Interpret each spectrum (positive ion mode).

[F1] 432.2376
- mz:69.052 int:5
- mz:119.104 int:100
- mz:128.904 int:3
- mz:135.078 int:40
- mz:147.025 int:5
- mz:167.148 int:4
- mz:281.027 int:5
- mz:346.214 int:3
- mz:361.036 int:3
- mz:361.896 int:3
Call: The ion is C24H34NO6+. A better scan would help confirm this. Much of the strong signal is not assigned to this ion. Observed at 38.1 min.

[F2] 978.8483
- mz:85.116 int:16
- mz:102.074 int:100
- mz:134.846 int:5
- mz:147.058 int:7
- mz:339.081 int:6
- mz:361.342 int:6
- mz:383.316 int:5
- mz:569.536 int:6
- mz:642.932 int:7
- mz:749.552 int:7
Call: Tentative composition C63H112NO6+. Much of the strong signal is not assigned to this ion. Observed at 38.1 min.

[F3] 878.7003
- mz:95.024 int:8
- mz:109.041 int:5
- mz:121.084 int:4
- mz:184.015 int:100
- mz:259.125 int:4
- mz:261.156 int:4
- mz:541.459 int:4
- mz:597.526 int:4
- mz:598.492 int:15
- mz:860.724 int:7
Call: Tentative composition C52H97NO7P+. Observed at 38.1 min.
Assigned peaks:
- m/z 598.492 C35H69NO4P+
- m/z 184.015 C7H7NO3P+

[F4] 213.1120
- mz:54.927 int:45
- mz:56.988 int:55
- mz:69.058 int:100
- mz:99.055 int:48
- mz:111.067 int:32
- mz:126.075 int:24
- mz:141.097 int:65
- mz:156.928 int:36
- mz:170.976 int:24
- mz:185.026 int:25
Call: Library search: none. Formula: undetermined. Observed at 38.1 min.

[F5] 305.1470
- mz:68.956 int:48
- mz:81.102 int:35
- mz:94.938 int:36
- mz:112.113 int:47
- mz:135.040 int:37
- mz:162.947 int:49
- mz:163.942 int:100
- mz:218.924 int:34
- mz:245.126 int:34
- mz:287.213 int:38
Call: Tentative composition C14H22N2NaO4+. Another ion of the same compound would help confirm this. Much of the strong signal is not assigned to this ion. Observed at 38.1 min.

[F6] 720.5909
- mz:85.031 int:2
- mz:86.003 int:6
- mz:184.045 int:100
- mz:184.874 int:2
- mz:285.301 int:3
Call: The ion is C40H83NO7P+. Observed at 38.2 min.

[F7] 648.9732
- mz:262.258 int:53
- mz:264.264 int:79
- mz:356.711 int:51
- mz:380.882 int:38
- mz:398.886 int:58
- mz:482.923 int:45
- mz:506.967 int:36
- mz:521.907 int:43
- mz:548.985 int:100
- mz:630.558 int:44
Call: Likely inorganic or metal-containing ion. Observed at 38.2 min.

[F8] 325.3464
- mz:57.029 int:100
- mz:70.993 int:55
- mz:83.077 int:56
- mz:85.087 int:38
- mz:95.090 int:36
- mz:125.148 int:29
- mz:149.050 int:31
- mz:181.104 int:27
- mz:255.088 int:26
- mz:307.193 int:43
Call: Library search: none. Formula: undetermined. Observed at 38.2 min.

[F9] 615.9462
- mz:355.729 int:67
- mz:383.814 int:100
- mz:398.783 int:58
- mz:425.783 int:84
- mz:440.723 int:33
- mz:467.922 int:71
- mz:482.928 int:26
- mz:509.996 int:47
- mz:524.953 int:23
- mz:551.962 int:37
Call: Likely inorganic or metal-containing ion. Observed at 38.2 min.

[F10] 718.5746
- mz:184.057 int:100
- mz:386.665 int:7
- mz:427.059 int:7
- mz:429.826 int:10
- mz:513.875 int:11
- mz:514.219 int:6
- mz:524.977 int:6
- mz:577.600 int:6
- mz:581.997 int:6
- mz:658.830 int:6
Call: Tentative composition C40H81NO7P+. Observed at 38.2 min.

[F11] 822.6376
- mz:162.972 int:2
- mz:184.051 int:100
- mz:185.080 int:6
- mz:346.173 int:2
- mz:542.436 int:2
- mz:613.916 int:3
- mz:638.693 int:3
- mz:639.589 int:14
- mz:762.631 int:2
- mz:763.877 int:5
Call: Tentatively the lipid PC 40:3 (C48H90NO8P, [M+H-H2O]+). Observed at 38.2 min.
Assigned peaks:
- m/z 185.080 C9H13O4+

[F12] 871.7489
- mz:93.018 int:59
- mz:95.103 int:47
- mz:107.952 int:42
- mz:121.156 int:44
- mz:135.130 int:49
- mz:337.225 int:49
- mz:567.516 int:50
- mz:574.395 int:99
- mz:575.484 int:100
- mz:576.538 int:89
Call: Tentative composition C54H99N2O6+. Another ion of the same compound would help confirm this. Observed at 38.2 min.

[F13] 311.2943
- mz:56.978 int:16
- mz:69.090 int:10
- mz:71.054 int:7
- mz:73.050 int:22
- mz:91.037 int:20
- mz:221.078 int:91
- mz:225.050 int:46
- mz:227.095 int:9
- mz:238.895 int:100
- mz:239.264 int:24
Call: Tentative composition C20H39O2+. Much of the strong signal is not assigned to this ion. Observed at 38.2 min.

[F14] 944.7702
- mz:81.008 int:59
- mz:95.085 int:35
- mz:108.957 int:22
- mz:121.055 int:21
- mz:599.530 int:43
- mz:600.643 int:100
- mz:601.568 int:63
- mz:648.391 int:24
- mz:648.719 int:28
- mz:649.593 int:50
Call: The ion is C61H102NO6+. Observed at 38.2 min.

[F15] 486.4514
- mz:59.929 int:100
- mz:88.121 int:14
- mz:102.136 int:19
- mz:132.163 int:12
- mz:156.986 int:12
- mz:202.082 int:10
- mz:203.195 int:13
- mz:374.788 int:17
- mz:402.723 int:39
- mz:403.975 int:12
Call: Tentative composition C29H60NO4+. Much of the strong signal is not assigned to this ion. Observed at 38.2 min.

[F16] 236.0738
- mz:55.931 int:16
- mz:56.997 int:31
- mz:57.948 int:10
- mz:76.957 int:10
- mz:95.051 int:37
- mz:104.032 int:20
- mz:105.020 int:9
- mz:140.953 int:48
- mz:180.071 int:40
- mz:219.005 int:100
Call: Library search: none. Formula: undetermined. Precursor loses C5H8O4 to 104.032. Observed at 38.3 min.

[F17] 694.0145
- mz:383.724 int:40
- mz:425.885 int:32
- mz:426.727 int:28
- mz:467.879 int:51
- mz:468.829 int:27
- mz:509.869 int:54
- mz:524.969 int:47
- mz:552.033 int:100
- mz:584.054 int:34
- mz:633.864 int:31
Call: Likely inorganic or metal-containing ion. Observed at 38.3 min.

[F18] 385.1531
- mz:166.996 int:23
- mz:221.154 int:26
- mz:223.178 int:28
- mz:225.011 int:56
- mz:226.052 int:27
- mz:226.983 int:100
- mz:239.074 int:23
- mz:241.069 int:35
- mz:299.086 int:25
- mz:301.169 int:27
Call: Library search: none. Formula: undetermined. Observed at 38.3 min.

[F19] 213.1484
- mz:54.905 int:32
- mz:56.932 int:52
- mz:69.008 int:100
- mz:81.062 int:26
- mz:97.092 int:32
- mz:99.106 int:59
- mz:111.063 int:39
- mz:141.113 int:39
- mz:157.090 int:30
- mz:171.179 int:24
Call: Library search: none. Formula: undetermined. Observed at 38.3 min.

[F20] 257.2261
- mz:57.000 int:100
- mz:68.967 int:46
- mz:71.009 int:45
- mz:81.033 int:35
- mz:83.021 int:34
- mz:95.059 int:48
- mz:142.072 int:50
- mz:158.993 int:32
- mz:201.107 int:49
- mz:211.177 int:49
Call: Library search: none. Formula: undetermined. Observed at 38.3 min.

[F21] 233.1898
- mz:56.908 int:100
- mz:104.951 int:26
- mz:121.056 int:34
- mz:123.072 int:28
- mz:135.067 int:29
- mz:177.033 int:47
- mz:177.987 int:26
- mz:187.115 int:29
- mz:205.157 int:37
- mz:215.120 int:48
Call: Tentative composition C16H25O+. A better scan would help confirm this. Much of the strong signal is not assigned to this ion. Observed at 38.3 min.

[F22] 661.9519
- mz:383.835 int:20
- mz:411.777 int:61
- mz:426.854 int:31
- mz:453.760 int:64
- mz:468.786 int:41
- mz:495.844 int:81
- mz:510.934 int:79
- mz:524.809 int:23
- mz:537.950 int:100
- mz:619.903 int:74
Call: Likely inorganic or metal-containing ion. Observed at 38.3 min.

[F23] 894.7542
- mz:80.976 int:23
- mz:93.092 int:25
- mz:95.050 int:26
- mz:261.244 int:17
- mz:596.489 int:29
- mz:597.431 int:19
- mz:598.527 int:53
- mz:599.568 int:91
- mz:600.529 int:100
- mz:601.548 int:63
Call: Tentative composition C57H100NO6+. Observed at 38.3 min.

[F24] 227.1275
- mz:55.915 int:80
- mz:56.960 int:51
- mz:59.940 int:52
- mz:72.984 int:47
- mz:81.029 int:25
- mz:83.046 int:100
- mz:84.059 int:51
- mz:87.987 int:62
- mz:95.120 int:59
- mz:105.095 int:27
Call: Tentative composition C12H19O4+. A better scan would help confirm this. Much of the strong signal is not assigned to this ion. Observed at 38.3 min.

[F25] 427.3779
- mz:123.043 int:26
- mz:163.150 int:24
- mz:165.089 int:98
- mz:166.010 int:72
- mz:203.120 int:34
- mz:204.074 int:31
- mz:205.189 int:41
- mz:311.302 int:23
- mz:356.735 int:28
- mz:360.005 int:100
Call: Tentative composition C26H51O4+. A better scan would help confirm this. Much of the strong signal is not assigned to this ion. Observed at 38.3 min.

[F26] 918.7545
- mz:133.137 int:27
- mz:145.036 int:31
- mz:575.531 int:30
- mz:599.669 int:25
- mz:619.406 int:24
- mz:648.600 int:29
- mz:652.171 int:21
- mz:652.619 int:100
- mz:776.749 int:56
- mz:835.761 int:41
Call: The ion is C59H100NO6+. Observed at 38.3 min.

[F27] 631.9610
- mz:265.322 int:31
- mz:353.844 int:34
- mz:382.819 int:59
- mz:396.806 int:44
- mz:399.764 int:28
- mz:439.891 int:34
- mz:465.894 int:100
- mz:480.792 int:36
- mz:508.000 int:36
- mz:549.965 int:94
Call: Likely inorganic or metal-containing ion. Observed at 38.3 min.

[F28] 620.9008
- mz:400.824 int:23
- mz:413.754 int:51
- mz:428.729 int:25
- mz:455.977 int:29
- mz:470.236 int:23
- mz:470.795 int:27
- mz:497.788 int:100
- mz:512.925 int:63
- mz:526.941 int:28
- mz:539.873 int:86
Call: Likely inorganic or metal-containing ion. Observed at 38.3 min.

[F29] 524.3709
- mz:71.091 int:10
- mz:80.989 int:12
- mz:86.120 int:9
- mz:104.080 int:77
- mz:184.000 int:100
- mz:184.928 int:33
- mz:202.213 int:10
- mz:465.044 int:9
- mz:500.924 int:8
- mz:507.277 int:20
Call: Tentative composition C26H55NO7P+. Much of the strong signal is not assigned to this ion. Observed at 38.3 min.

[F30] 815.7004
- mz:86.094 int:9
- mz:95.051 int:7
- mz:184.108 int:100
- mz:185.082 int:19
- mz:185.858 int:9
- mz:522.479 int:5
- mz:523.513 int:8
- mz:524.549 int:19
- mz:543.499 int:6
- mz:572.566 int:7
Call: Tentatively the lipid SM 42:1;O2 (C47H95N2O6P, [M+H]+). Observed at 38.3 min.
Assigned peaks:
- m/z 185.082 C12H11NO+•

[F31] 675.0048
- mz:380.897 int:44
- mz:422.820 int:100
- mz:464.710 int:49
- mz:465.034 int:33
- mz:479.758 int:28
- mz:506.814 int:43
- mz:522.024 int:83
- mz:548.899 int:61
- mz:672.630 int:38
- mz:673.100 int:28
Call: Likely inorganic or metal-containing ion. Observed at 38.3 min.

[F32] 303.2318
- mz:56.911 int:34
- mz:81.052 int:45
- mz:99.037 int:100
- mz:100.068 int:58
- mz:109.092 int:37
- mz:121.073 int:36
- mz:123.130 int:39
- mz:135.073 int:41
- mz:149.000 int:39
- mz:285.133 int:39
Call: Tentative composition C20H31O2+. Much of the strong signal is not assigned to this ion. Observed at 38.3 min.

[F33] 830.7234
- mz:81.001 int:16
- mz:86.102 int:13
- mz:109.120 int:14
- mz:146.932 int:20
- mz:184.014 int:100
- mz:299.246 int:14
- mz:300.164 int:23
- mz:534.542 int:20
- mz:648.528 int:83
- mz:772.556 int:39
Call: Tentative composition C52H96NO6+. Observed at 38.3 min.
Assigned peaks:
- m/z 648.528 C40H72O6+•

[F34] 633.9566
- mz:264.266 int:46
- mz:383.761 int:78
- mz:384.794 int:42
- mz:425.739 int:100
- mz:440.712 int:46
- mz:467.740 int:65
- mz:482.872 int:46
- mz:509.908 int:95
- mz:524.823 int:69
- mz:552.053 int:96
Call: Likely inorganic or metal-containing ion. Observed at 38.3 min.

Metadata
Sample origin: Homo sapiens
MS platform: Orbitrap Eclipse
Sample: material: plasma (NIST SRM 1950 reference material); method: MS/MS in quadrupole linear ion trap
Project: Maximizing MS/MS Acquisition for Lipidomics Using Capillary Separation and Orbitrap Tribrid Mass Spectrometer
